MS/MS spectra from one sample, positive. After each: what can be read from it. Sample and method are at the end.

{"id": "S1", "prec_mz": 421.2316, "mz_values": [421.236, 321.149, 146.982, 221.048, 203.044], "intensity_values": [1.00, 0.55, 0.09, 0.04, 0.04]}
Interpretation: [M+Na]+ of C18H39O7P, probably Tri(butoxyethyl)phosphate, CCCCOCCOP(=O)(OCCOCCCC)OCCOCCCC. It comes off at 30.7 min.

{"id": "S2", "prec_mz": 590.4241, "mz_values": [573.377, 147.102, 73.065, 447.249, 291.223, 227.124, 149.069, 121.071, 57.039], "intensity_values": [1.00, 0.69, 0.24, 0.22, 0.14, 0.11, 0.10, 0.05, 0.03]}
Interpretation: Ion formula C31H60NO9+; adduct and structure open. A better scan would help confirm this. It comes off at 30.8 min.

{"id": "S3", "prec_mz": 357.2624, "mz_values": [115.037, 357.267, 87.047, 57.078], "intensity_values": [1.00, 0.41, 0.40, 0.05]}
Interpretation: Ion formula probably C20H37O5+. It comes off at 30.0 min.

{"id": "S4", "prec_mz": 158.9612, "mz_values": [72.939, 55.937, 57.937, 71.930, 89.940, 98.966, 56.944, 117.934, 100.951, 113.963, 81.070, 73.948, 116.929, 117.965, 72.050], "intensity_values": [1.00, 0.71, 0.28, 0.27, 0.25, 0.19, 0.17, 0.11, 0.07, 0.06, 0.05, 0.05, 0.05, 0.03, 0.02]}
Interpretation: Likely inorganic or metal-containing ion. It comes off at 31.2 min.

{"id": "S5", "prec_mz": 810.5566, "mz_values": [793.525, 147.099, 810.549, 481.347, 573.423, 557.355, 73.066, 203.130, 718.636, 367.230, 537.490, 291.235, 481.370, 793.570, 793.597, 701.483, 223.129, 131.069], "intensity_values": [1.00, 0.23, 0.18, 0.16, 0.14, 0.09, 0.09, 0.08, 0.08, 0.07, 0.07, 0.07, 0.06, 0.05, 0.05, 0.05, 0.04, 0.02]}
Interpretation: Likely formula C41H76O14 ([M+NH4]+, ion C41H80NO14+). It comes off at 30.1 min.

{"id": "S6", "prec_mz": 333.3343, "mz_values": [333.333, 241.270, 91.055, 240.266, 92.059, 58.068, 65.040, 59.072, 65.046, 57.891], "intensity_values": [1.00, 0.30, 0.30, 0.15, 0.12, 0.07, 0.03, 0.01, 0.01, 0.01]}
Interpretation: Ion formula C23H42N+; adduct and structure open. What was isolated is the M+1 isotope of that ion. It comes off at 31.1 min.

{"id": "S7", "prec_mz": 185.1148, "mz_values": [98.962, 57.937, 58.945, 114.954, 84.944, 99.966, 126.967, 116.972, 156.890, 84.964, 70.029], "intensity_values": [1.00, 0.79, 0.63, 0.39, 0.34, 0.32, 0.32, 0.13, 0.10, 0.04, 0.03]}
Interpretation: Likely inorganic or metal-containing ion. It comes off at 31.2 min.

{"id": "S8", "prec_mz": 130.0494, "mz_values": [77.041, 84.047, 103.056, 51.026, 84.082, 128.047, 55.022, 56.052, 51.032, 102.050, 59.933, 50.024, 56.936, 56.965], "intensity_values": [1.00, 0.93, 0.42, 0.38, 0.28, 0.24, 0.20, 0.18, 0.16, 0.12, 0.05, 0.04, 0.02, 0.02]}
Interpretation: Ion formula C5H8NO3+; adduct and structure open. It comes off at 31.2 min.

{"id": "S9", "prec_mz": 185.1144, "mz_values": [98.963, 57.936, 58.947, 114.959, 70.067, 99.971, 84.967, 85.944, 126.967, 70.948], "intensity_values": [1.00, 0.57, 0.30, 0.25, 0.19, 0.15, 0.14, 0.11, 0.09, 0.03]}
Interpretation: Likely inorganic or metal-containing ion. It comes off at 31.2 min.

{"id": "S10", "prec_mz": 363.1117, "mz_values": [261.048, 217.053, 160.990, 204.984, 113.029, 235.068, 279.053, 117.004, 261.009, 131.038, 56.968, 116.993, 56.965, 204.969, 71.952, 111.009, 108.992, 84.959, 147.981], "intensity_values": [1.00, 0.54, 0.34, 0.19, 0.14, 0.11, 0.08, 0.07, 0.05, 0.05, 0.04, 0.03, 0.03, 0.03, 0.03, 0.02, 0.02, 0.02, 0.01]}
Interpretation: Likely metal adduct ion. It comes off at 30.9 min.

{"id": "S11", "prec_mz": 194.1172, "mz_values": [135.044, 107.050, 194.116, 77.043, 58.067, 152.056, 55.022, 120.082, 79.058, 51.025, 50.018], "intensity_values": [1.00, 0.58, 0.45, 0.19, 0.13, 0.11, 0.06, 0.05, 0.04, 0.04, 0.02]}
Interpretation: Ion formula probably C11H16NO2+. This spectrum alone may not be enough to confirm it. It comes off at 31.2 min.
Peak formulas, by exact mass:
  194.116 precursor
  135.044 C8H7O2+ loss of C3H9N
  107.050 C7H7O+ loss of C4H9NO

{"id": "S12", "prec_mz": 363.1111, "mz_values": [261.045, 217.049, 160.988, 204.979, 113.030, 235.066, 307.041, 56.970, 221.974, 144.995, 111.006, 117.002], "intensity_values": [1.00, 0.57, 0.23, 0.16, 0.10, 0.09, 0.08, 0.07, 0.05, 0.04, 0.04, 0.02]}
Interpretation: Likely metal adduct ion. It comes off at 30.9 min.

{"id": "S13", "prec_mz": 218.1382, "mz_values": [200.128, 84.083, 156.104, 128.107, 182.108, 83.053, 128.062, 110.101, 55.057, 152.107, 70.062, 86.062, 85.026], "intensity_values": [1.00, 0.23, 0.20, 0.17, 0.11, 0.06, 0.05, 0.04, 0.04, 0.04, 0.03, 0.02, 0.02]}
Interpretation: Ion formula probably C10H20NO4+. This ion alone may not settle the call. It comes off at 31.2 min.
Peak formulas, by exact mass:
  200.128 C10H18NO3+ loss of H2O
  128.107 C7H14NO+ loss of C3H6O3

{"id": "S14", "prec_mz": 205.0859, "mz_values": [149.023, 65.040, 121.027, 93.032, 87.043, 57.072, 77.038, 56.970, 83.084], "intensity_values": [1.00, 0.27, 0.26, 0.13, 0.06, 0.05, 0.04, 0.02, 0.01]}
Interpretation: [M+H-H2O]+ of C12H14O4; best candidate, uncertain: Monobutyl phthalate, CCCCOC(=O)c1ccccc1C(=O)O. Class: Benzene and substituted derivatives. It comes off at 31.0 min.
Peak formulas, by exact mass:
  149.023 C8H5O3+ loss of C4H8
  87.043 C4H7O2+ loss of C8H6O
  65.040 C5H5+ loss of C7H8O3
Possible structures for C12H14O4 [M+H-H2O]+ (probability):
  0.69 Monobutyl phthalate, CCCCOC(=O)c1ccccc1C(=O)O
  0.31 other

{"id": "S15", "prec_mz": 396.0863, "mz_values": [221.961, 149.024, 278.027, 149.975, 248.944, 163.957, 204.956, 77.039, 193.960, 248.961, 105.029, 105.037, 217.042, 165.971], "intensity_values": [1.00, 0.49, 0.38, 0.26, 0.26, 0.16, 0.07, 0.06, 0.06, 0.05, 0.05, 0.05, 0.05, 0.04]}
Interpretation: Likely inorganic or metal-containing ion. It comes off at 31.1 min.

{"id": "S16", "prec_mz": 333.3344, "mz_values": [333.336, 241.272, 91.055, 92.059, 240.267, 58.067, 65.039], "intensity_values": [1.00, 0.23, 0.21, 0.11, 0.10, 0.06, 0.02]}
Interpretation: Ion formula C23H42N+; adduct and structure open. What was isolated is the M+1 isotope of that ion. It comes off at 31.0 min.

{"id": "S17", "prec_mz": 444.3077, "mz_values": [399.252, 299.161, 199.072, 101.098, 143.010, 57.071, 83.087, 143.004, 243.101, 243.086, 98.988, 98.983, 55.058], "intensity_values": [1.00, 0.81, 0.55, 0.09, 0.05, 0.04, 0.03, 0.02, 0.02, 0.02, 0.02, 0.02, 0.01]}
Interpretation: Likely formula C20H43O7P ([M+NH4]+, ion C20H47NO7P+). It comes off at 30.6 min.
Peak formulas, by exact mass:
  399.252 C18H40O7P+ loss of C2H7N
  299.161 C12H28O6P+ loss of C8H19NO
  199.072 C6H16O5P+
  143.010 C2H8O5P+

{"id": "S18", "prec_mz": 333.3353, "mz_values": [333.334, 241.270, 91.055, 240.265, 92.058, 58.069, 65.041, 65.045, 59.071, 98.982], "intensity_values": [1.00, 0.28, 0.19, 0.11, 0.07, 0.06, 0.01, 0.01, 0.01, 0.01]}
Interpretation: Ion formula probably C23H42N+. What was isolated is the M+1 isotope of that ion. It comes off at 31.1 min.

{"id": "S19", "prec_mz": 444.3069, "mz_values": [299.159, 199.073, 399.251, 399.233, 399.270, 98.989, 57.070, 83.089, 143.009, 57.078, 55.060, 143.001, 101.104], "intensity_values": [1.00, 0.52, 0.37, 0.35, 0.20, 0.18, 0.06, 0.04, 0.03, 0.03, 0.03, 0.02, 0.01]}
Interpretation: Ion formula probably C20H47NO7P+. A better scan would help confirm this. It comes off at 30.6 min.

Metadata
Source given for the study: vinegar
Mass spectrometer: Agilent 5977B,  TripleTOF5600
Material: commercial vinegar
Dataset: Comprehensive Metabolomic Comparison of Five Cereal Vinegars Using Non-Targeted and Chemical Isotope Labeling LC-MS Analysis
